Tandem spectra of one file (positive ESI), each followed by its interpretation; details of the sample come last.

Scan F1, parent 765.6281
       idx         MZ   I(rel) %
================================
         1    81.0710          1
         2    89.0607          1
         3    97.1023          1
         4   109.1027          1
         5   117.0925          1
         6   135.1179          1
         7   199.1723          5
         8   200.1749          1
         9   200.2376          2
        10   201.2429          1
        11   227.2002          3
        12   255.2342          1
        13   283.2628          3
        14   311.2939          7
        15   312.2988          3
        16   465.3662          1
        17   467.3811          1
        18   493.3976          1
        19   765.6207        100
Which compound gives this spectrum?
Fragments with one fitting formula: 135.1179 C10H15+, 89.0607 C4H9O2+. It comes off at 448 s.

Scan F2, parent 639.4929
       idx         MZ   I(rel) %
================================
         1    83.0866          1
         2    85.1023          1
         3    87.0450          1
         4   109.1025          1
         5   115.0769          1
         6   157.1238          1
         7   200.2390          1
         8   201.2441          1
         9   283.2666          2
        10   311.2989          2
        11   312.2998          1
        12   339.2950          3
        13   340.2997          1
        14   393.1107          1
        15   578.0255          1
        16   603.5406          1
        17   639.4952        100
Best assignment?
Fragments with one fitting formula: 87.0450 C4H7O2+, 85.1023 C6H13+, 83.0866 C6H11+. It comes off at 450 s.

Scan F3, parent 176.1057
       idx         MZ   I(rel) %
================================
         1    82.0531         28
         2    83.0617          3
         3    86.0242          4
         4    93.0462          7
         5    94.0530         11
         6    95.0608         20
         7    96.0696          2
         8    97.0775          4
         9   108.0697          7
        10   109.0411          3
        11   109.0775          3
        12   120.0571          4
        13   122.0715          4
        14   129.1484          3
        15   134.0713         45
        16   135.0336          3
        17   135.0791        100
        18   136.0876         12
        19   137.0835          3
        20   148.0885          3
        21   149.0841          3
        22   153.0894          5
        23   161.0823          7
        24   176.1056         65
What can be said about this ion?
Fragments with one fitting formula: 134.0713 C7H8N3+. It comes off at 452 s.

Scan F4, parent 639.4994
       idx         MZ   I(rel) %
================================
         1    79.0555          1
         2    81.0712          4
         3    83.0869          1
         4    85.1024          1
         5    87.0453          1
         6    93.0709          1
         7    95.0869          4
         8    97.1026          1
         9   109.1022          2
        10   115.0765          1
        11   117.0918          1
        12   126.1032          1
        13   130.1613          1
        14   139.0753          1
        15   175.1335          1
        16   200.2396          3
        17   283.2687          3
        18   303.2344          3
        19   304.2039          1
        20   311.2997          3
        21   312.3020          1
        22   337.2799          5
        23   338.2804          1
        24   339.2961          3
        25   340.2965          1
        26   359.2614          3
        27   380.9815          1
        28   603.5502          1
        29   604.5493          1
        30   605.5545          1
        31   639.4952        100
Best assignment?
Fragments with one fitting formula: 117.0918 C6H13O2+, 115.0765 C6H11O2+, 109.1022 C8H13+, 93.0709 C7H9+. It comes off at 458 s.

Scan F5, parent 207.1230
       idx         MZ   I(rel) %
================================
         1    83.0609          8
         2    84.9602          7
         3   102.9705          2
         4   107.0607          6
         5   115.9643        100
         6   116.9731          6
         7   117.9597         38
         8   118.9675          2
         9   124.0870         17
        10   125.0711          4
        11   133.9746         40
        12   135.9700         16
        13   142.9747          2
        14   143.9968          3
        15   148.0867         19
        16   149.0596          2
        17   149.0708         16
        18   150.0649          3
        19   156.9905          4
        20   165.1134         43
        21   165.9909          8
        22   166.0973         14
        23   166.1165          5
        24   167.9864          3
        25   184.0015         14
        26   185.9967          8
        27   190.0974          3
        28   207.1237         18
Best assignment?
Best ion formula, uncertain: C10H15N4O+. This spectrum alone may not be enough to confirm it. Much of the strong signal is not assigned to this ion. It comes off at 465 s.

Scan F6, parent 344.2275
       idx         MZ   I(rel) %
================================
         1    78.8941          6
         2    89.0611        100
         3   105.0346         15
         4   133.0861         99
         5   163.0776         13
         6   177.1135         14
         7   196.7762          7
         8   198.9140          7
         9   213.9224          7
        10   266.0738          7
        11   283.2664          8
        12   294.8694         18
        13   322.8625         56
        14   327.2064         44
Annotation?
Best ion formula, uncertain: C14H34NO8+. This spectrum alone may not be enough to confirm it. It comes off at 501 s.

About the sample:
Organism or sample type: Homo sapiens
Mass spectrometer: Q Exactive
Preparation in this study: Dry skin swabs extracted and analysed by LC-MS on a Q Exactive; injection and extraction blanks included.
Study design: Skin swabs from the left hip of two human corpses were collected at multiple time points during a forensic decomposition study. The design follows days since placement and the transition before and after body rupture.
Sample metadata: clinical group: post rupture; material: skin swab, left hip (dry swab); time: 16 days since placement
Project: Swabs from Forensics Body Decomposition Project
Tags: Corpse, Swab, Decomposition
